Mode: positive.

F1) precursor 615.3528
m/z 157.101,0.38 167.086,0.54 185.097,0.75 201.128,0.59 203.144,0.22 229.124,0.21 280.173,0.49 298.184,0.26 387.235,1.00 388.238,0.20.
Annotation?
By mass alone: 157.101 C12H13+. Formula: undetermined. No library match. Elutes at 240 s.

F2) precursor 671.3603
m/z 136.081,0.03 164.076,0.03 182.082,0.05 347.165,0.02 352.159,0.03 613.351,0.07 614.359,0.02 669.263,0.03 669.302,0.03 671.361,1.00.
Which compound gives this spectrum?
Formula: undetermined. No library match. Elutes at 256 s.

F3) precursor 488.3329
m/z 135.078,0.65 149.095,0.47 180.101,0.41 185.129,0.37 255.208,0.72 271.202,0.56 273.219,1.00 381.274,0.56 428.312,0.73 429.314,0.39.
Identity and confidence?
Ion formula probably C29H46NO5+. A better scan would help confirm this. Elutes at 385 s.

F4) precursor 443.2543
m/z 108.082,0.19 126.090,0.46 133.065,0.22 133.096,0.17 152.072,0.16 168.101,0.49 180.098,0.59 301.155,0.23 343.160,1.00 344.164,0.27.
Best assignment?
By mass alone: 133.096 C5H13N2O2+. Formula: undetermined. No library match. Elutes at 382 s.

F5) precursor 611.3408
m/z 108.080,0.10 [C7H10N+] 150.090,0.48 166.085,0.16 168.100,1.00 169.104,0.16 180.100,0.25 275.172,0.42 276.176,0.12 293.183,0.74 294.188,0.14.
Annotation?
Ion formula probably C33H47N4O7+. Class: Tetrapyrroles and derivatives. Elutes at 387 s.

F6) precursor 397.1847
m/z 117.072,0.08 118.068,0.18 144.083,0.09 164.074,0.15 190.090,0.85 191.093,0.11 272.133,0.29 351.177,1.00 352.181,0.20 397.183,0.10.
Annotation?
Ion formula probably C20H29O8+. This spectrum alone may not be enough to confirm it. Some main peaks are unassigned, so the spectrum may be mixed. Elutes at 272 s.

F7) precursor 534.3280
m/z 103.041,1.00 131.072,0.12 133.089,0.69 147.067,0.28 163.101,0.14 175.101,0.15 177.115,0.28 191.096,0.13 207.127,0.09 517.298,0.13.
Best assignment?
Neutral losses: NH3 to 517.298. Formula: undetermined. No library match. Elutes at 232 s.

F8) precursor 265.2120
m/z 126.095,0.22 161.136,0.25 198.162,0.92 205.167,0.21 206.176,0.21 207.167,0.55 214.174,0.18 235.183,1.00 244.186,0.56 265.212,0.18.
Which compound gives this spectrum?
Formula: undetermined. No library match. Elutes at 235 s.

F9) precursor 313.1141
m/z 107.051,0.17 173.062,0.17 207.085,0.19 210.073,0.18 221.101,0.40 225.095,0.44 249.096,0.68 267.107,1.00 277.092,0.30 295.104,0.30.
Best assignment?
Neutral losses: H2O to 295.104, 2 H2O to 277.092, CH2O2 to 267.107. Formula: undetermined. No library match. Elutes at 284 s.

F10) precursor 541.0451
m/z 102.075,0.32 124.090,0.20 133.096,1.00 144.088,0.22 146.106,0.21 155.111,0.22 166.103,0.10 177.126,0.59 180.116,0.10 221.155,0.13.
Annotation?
By mass alone: 133.096 C5H13N2O2+. Formula: undetermined. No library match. Elutes at 338 s.

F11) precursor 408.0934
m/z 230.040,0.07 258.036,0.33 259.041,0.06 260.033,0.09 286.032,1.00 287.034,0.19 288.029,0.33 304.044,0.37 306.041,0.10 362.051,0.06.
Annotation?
Candidate ion formulas, none certain: C19H22NO5S2+ (95% of fragment height). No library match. Elutes at 293 s.

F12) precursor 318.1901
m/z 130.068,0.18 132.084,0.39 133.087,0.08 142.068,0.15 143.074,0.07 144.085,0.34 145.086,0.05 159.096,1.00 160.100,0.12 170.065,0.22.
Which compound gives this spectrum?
Ion formula probably C15H28NO6+. This spectrum alone may not be enough to confirm it. Some main peaks are unassigned, so the spectrum may be mixed. Elutes at 238 s.

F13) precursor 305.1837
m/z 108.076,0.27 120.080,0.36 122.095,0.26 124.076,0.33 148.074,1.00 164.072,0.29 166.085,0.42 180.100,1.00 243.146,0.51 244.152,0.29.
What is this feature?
Formula: undetermined. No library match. Elutes at 386 s.

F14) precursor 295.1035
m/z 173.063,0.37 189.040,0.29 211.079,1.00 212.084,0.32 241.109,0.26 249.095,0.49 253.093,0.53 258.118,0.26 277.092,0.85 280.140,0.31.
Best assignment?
Neutral losses: H2O to 277.092, C2H2O to 253.093. Formula: undetermined. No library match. Elutes at 262 s.

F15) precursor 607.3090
m/z 148.074,0.41 166.084,1.00 167.088,0.11 168.099,0.21 180.100,0.36 273.156,0.17 291.168,0.22 [C16H23N2O3+] 293.183,0.11 301.151,0.22 [C12H21N4O5+] 315.047,0.11 [C16H11O7+].
Best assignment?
Ion formula probably C33H43N4O7+. Elutes at 383 s.

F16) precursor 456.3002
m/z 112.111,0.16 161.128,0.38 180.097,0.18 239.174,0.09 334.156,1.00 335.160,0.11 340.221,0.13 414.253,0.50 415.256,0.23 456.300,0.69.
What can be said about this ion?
Neutral losses: C3H6 to 414.253. By mass alone: 112.111 C7H14N+. Formula: undetermined. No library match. Elutes at 372 s.

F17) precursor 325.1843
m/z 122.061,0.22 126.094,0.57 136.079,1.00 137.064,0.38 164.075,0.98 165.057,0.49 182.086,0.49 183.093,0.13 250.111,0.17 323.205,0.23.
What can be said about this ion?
By mass alone: 122.061 C7H8NO+. Formula: undetermined. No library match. Elutes at 231 s.

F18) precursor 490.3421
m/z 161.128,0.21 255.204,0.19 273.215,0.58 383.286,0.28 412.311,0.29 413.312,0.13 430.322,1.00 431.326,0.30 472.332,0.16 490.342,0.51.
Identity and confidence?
Neutral losses: H2O to 472.332, C2H4O2 to 430.322. Formula: undetermined. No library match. Elutes at 367 s.

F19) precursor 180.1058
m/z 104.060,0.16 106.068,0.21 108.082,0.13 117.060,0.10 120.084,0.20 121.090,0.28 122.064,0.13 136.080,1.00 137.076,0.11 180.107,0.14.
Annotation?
Neutral losses: C2H4O2 to 120.084. Candidate ion formulas, none certain: C7H18NO2S+ (49% of fragment height). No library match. Elutes at 280 s.

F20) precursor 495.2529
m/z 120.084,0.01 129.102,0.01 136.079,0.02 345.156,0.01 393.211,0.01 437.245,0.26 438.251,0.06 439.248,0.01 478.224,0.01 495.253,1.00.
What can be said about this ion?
Candidate ion formulas, none certain: C25H39N2O6S+ (96% of fragment height). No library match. Elutes at 222 s.

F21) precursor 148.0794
m/z 94.068,0.16 103.057,0.59 [C5H11S+ (loss of CH3NO)] 104.057,0.13 106.068,0.67 [C4H12NS+ (loss of C2H2O)] 117.061,0.12 118.068,0.18 [C5H12NS+ (loss of CH2O)] 119.075,0.12 120.082,0.13 130.069,1.00 [C6H12NS+ (loss of H2O)] 148.079,0.78 [precursor].
What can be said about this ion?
Ion formula probably C6H14NOS+. This spectrum alone may not be enough to confirm it. Elutes at 233 s.

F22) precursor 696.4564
m/z 131.072,0.09 133.089,1.00 134.093,0.08 175.100,0.08 177.116,0.52 221.144,0.14 265.171,0.09 679.429,0.19 [C34H63O13+ (loss of NH3)] 680.426,0.08 696.455,0.18 [precursor].
Best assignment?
Ion formula probably C34H66NO13+. This spectrum alone may not be enough to confirm it. Elutes at 260 s.

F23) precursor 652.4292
m/z 133.089,1.00 134.091,0.07 175.100,0.08 177.116,0.68 221.143,0.14 265.170,0.07 309.198,0.06 635.401,0.19 [C32H59O12+ (loss of NH3)] 636.404,0.07 652.426,0.10 [precursor].
What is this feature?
Ion formula probably C32H62NO12+. This spectrum alone may not be enough to confirm it. Elutes at 252 s.

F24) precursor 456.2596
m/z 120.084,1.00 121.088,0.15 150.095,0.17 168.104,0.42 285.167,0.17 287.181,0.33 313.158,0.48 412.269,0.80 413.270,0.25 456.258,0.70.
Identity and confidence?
Neutral losses: CO2 to 412.269. Formula: undetermined. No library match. Elutes at 282 s.

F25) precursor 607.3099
m/z 148.075,0.36 [C9H10NO+] 150.090,0.11 [C9H12NO+] 166.085,1.00 [C9H12NO2+] 167.087,0.10 168.100,0.18 180.101,0.12 [C10H14NO2+] 273.158,0.19 [C16H21N2O2+] 291.168,0.23 [C16H23N2O3+] 293.184,0.18 [C16H25N2O3+] 301.154,0.11 [C17H21N2O3+].
What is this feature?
Ion formula probably C33H43N4O7+. Elutes at 386 s.

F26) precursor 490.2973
m/z 103.042,1.00 120.084,0.17 133.087,0.58 147.067,0.20 156.014,0.33 [C2H6NO7+] 177.114,0.36 201.123,0.18 235.121,0.17 289.122,0.17 473.268,0.17.
Best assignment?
Ion formula probably C24H44NO9+. This spectrum alone may not be enough to confirm it. Elutes at 222 s.

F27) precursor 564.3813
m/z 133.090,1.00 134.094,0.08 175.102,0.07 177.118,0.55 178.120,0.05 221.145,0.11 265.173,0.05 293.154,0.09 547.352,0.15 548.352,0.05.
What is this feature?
Neutral losses: NH3 to 547.352. Candidate ion formulas, none certain: C31H54N3O4S+ (95% of fragment height). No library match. Elutes at 237 s.

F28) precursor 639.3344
m/z 168.064,0.07 180.101,1.00 [C10H14NO2+] 181.104,0.11 305.182,0.04 [C12H25N4O5+] 345.178,0.03 347.158,0.37 348.160,0.08 470.261,0.07 [C26H36N3O5+ (loss of C8H11NO3)] 471.265,0.02.
Annotation?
Likely formula C34H46N4O8 ([M+H]+, ion C34H47N4O8+). Class: Tetrapyrroles and derivatives. Elutes at 383 s.

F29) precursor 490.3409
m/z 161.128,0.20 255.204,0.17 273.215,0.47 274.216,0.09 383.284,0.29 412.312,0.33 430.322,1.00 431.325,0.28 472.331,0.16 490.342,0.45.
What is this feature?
Neutral losses: H2O to 472.331, C2H4O2 to 430.322. Formula: undetermined. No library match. Elutes at 368 s.

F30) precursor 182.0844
m/z 97.970,0.15 108.045,0.12 118.067,0.10 [C5H12NS+ (loss of CH2O2 + H2O)] 119.092,0.07 121.056,0.07 136.078,1.00 [C5H14NOS+ (loss of CH2O2)] 137.080,0.23 140.074,0.07 164.075,0.11 165.076,0.10.
Annotation?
Likely formula C6H15NO3S ([M+H]+, ion C6H16NO3S+). Elutes at 255 s.

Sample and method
The study covers: Homo sapiens, Rattus norvegicus
Instrument: maXis
Preparation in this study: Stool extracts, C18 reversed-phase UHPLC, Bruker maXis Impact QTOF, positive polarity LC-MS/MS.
Material: stool
Method: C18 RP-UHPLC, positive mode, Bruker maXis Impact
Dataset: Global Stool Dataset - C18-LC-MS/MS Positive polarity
